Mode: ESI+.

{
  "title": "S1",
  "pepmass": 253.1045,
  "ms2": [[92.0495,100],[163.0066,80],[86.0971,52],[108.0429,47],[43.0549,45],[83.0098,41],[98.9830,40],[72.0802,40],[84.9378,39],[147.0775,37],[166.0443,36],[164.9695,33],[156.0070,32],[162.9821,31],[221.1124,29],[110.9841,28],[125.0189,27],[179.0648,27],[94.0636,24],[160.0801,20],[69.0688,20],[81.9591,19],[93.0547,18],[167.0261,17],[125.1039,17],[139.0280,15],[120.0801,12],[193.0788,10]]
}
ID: By mass alone: 92.0495 C6H6N+, 72.0802 C4H10N+, 69.0688 C5H9+, 43.0549 C3H7+. No confident formula. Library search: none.

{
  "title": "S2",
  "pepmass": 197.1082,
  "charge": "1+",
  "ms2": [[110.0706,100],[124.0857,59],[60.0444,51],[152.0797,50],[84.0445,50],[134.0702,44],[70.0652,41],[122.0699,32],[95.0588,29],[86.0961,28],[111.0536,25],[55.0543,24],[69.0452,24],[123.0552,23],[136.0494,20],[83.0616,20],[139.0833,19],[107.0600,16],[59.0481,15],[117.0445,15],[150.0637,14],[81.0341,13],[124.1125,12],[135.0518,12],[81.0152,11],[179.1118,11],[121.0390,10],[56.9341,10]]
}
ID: By mass alone: 60.0444 C2H6NO+, 55.0543 C4H7+. No confident formula. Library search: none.

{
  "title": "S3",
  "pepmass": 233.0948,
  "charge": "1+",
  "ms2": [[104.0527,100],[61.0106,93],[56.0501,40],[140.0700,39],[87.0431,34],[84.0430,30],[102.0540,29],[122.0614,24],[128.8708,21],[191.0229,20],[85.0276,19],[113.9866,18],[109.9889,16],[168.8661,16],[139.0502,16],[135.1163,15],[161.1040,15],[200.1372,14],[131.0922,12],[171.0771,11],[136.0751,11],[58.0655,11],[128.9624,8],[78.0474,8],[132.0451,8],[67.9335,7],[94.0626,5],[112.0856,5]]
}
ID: Ion C9H17N2O3S+, likely [M+H]+ of C9H16N2O3S; structure open. Class: Carboxylic acids and derivatives. Confidence 0.78.
Peak formulas, by exact mass: 56.0501 C3H6N+; 58.0655 C3H8N+; 61.0106 C2H5S+; 84.0430 C4H6NO+; 85.0276 C4H5O2+; 87.0431 C4H7O2+; 102.0540 C4H8NO2+; 104.0527 C4H10NS+; 132.0451 C8H6NO+; 136.0751 C8H10NO+ (loss of CH7NO2S); 139.0502 C6H7N2O2+ (loss of C3H10OS); 140.0700 C7H10NO2+ (loss of C2H7NOS); 171.0771 C7H11N2O3+ (loss of C2H6S)

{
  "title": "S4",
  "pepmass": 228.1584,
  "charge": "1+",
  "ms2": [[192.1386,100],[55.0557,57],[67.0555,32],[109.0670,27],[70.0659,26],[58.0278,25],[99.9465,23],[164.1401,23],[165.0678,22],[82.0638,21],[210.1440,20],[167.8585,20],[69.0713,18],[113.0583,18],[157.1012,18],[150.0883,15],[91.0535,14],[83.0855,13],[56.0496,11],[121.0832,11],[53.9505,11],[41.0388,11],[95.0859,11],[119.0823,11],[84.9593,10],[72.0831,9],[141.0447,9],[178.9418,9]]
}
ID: Ion C12H22NO3+, likely [M+H]+ of C12H21NO3; structure open.

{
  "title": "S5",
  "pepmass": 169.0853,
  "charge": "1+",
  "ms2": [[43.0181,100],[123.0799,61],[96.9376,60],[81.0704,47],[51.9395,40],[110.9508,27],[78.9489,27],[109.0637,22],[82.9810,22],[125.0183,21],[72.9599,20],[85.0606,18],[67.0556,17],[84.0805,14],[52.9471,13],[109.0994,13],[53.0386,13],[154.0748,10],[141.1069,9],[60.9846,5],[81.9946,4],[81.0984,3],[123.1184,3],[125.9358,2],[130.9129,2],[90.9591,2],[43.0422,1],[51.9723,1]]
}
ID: Precursor loses CH2O2 to 123.0799, C2H4O2 to 109.0637. By mass alone: 81.0704 C6H9+, 53.0386 C4H5+, 43.0181 C2H3O+. No confident formula. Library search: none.

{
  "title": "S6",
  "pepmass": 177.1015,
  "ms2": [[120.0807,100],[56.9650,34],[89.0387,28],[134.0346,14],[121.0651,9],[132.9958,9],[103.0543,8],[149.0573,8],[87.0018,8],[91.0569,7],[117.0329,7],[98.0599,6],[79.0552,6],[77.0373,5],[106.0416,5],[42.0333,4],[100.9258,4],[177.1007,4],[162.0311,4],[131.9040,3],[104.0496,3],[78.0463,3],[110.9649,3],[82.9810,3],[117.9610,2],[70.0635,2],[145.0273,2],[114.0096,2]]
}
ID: Tentative composition C10H13N2O+. Confidence 0.69.
Peak formulas, by exact mass: 42.0333 C2H4N+; 77.0373 C6H5+; 79.0552 C6H7+ (loss of C4H6N2O); 89.0387 C7H5+ (loss of C3H8N2O); 98.0599 C5H8NO+ (loss of C5H5N); 103.0543 C8H7+ (loss of C2H6N2O); 117.0329 C8H5O+ (loss of C2H8N2); 120.0807 C8H10N+ (loss of C2H3NO); 121.0651 C8H9O+ (loss of C2H4N2); 177.1007 precursor

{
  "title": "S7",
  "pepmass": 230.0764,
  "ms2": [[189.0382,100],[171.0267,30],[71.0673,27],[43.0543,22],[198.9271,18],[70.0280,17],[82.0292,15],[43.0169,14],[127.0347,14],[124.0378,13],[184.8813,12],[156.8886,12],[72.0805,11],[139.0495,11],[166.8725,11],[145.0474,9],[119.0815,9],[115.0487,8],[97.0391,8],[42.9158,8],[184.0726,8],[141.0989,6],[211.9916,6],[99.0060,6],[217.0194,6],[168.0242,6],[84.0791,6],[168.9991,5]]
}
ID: Tentative composition C8H12N3O5+. This scan alone may not settle the call. Confidence 0.76.
Peak formulas, by exact mass: 43.0169 C2H3O+; 43.0543 C3H7+; 70.0280 C3H4NO+; 72.0805 C4H10N+; 82.0292 C4H4NO+; 97.0391 C4H5N2O+; 115.0487 C4H7N2O2+; 124.0378 C6H6NO2+; 139.0495 C6H7N2O2+ (loss of C2H5NO3); 184.0726 C7H10N3O3+ (loss of CH2O2)

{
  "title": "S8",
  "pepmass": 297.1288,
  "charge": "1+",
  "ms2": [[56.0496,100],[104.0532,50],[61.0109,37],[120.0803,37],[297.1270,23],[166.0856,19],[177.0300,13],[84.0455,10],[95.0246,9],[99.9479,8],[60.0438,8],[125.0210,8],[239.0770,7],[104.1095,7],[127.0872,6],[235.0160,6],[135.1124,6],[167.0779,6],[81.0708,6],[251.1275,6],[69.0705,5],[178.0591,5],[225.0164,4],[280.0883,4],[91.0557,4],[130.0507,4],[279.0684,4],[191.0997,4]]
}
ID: Likely H-Met-Phe-OH, CSCCC(N)C(=O)NC(Cc1ccccc1)C(=O)O or a close isomer (C14H20N2O3S, [M+H]+). Class: Carboxylic acids and derivatives. Confidence 0.76.
Ranked candidates for C14H20N2O3S [M+H]+: H-Met-Phe-OH, CSCCC(N)C(=O)NC(Cc1ccccc1)C(=O)O (76%); something else (24%)
Peak formulas, by exact mass: 56.0496 C3H6N+; 60.0438 C2H6NO+; 61.0109 C2H5S+; 69.0705 C5H9+; 81.0708 C6H9+; 84.0455 C4H6NO+; 95.0246 C4H3N2O+; 104.0532 C4H10NS+; 120.0803 C8H10N+; 127.0872 C6H11N2O+; 135.1124 C5H15N2O2+; 166.0856 C9H12NO2+; 177.0300 C8H5N2O3+; 297.1270 precursor

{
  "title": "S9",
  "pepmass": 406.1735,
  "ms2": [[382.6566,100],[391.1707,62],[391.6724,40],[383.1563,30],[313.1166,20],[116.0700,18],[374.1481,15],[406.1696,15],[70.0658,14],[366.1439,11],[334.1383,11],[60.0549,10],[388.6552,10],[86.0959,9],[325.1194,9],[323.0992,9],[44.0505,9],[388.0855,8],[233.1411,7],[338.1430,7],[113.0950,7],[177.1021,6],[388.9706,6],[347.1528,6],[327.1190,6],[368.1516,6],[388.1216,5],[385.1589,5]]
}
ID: Precursor loses CH4O to 374.1481. By mass alone: 116.0700 C5H10NO2+, 86.0959 C5H12N+, 70.0658 C4H8N+, 44.0505 C2H6N+. No confident formula. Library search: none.

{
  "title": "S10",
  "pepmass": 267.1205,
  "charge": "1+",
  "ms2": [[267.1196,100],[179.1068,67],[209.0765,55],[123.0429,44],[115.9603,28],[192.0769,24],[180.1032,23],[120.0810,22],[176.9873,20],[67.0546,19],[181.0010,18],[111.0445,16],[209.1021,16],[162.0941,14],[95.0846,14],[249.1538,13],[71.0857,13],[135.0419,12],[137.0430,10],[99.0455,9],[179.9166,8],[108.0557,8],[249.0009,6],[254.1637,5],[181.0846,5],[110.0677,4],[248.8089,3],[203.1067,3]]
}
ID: By mass alone: 120.0810 C8H10N+, 111.0445 C6H7O2+, 71.0857 C5H11+, 67.0546 C5H7+. Commonly read as 120.0810 (phenylalanine immonium), though other structures fit. No confident formula. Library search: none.

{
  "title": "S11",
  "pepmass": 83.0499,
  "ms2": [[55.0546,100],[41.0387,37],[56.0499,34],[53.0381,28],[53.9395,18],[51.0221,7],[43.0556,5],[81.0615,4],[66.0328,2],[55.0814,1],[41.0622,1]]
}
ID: Precursor loses CO to 55.0546, C2H2O to 41.0387. By mass alone: 55.0546 C4H7+, 53.0381 C4H5+, 41.0387 C3H5+. No confident formula. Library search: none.

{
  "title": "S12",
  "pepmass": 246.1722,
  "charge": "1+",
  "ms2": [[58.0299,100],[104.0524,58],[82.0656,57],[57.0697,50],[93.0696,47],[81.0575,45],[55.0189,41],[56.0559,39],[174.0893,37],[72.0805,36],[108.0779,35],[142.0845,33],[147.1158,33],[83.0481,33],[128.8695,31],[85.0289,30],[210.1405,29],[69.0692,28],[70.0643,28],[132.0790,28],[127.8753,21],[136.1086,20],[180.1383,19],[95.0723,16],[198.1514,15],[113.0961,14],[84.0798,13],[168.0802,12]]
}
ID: By mass alone: 85.0289 C4H5O2+, 84.0798 C5H10N+, 82.0656 C5H8N+, 72.0805 C4H10N+, 70.0643 C4H8N+, 69.0692 C5H9+, 58.0299 C2H4NO+, 57.0697 C4H9+, 55.0189 C3H3O+. Commonly read as 70.0643 (proline immonium), though other structures fit. No confident formula. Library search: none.

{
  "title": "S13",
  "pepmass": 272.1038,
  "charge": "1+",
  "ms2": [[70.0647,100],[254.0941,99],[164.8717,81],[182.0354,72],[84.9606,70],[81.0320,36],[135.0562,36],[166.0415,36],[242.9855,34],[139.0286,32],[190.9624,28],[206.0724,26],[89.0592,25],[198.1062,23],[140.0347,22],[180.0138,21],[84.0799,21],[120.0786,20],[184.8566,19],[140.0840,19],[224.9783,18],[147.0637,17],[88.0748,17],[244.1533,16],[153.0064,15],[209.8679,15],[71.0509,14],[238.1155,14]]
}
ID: Ion C13H19ClNO3+, likely [M+H]+ of C13H18ClNO3; structure open. This scan alone may not settle the call. Confidence 0.85.
Ranked candidates for C13H18ClNO3 [M+H]+: CC(NC(C)(CO)CO)C(=O)c1cccc(Cl)c1 (in silico) (9%); 2-[bis(2-hydroxyethyl)amino]-1-(3-chlorophenyl)propan-1-one, CC(C(=O)c1cccc(Cl)c1)N(CCO)CCO (5%); something else (86%)
Peak formulas, by exact mass: 70.0647 C4H8N+; 84.0799 C5H10N+; 88.0748 C4H10NO+; 135.0562 C6H12ClO+; 140.0347 C6H6NO3+; 166.0415 C9H9ClN+; 182.0354 C9H9ClNO+ (loss of C4H10O2); 206.0724 C12H13ClN+ (loss of CH6O3); 254.0941 C13H17ClNO2+ (loss of H2O)

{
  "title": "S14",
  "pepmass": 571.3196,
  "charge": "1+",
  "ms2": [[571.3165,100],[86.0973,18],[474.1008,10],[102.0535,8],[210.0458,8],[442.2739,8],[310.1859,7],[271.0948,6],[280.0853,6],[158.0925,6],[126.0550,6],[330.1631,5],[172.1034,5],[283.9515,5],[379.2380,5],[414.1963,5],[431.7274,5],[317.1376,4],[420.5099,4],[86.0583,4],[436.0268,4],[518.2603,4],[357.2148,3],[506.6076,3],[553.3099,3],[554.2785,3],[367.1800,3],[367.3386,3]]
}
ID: Precursor loses H2O to 553.3099. By mass alone: 102.0535 C4H8NO2+, 86.0973 C5H12N+. Commonly read as 86.0973 (leucine or isoleucine immonium), though other structures fit. No confident formula. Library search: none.

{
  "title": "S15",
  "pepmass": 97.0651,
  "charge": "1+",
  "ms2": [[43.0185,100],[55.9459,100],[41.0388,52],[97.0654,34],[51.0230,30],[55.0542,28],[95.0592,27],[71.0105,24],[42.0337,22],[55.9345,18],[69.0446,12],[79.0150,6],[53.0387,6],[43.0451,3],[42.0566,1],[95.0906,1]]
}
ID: Ion C6H9O+, likely [M+H]+ of C6H8O; structure open. Confidence 0.71.
Peak formulas, by exact mass: 41.0388 C3H5+ (loss of C3H4O); 43.0185 C2H3O+ (loss of C4H6); 51.0230 C4H3+ (loss of C2H6O); 53.0387 C4H5+ (loss of C2H4O); 55.0542 C4H7+ (loss of C2H2O); 97.0654 precursor

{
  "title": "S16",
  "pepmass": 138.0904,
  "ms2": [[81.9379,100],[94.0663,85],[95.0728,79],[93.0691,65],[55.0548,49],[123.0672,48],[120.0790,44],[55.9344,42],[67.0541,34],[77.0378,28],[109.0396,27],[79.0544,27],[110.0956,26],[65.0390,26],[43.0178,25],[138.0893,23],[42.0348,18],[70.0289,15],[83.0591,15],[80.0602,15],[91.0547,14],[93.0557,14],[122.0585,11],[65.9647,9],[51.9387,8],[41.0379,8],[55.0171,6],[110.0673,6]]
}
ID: Ion C8H12NO+, likely [M+H]+ of C8H11NO; structure open. Confidence 0.80.
Ranked candidates for C8H11NO [M+H]+: 2,4,6-trimethylpyridin-3-ol, Cc1cc(C)c(O)c(C)n1 (13%); something else (87%)
Peak formulas, by exact mass: 41.0379 C3H5+ (loss of C5H7NO); 42.0348 C2H4N+ (loss of C6H8O); 43.0178 C2H3O+ (loss of C6H9N); 55.0171 C3H3O+ (loss of C5H9N); 55.0548 C4H7+ (loss of C4H5NO); 65.0390 C5H5+ (loss of C3H7NO); 67.0541 C5H7+ (loss of C3H5NO); 70.0289 C3H4NO+ (loss of C5H8); 77.0378 C6H5+ (loss of C2H7NO); 79.0544 C6H7+ (loss of C2H5NO); 91.0547 C7H7+ (loss of CH5NO); 93.0691 C7H9+ (loss of CH3NO); 110.0956 C7H12N+ (loss of CO); 122.0585 C7H8NO+ (loss of CH4)

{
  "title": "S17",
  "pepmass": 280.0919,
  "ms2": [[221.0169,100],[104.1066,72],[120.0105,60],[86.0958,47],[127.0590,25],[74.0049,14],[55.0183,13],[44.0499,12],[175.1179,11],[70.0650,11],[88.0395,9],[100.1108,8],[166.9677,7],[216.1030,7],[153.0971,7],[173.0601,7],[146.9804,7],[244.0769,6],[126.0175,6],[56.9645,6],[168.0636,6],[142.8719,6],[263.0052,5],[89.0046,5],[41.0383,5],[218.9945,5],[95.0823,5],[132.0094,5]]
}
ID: Likely Glycero-3-phosphocholine, C[N+](C)(C)CCOP(=O)([O-])OCC(O)CO (C8H20NO6P, [M+Na]+). Class: Glycerophospholipids. Confidence 0.78.
Ranked candidates for C8H20NO6P [M+Na]+: Glycero-3-phosphocholine, C[N+](C)(C)CCOP(=O)([O-])OCC(O)CO (78%); beta-glycerylphosphocholine, C[N+](C)(C)CCOP(=O)([O-])OC(CO)CO (7%); something else (15%)
Peak formulas, by exact mass: 41.0383 C3H5+; 44.0499 C2H6N+; 55.0183 C3H3O+; 70.0650 C4H8N+; 86.0958 C5H12N+; 88.0395 C3H6NO2+; 100.1108 C6H14N+; 104.1066 C5H14NO+ choline; 126.0175 C5H4NO3+; 146.9804 C2H5NaO4P+; 221.0169 C5H11NaO6P+ (*CCOP(=O)([O-])OCC(O)CO)

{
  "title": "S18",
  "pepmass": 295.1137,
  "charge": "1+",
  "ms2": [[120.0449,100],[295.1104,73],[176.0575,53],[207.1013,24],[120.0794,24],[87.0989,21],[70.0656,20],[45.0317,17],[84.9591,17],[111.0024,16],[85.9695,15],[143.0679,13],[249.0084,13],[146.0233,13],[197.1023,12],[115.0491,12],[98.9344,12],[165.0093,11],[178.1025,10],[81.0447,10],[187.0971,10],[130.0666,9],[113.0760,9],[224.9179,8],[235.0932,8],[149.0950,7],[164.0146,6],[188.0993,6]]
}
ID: Precursor loses C6H12O6 to 115.0491. By mass alone: 115.0491 C4H7N2O2+, 81.0447 C4H5N2+, 70.0656 C4H8N+. Commonly read as 70.0656 (proline immonium), though other structures fit. Tentative formulas, best first: C11H15N6O4+ (65% of fragment height). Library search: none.

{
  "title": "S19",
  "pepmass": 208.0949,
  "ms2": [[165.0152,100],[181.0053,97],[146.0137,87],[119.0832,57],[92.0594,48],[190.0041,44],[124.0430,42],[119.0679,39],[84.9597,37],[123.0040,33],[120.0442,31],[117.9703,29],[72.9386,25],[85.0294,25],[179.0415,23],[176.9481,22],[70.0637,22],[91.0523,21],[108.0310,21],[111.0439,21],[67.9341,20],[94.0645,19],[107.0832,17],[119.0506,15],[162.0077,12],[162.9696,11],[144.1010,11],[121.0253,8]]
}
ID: By mass alone: 94.0645 C6H8N+, 85.0294 C4H5O2+, 70.0637 C4H8N+. Commonly read as 70.0637 (proline immonium), though other structures fit. No confident formula. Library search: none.

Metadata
Source: Homo sapiens
Acquired on: 6545 Q-TOF LC/MS
Dataset: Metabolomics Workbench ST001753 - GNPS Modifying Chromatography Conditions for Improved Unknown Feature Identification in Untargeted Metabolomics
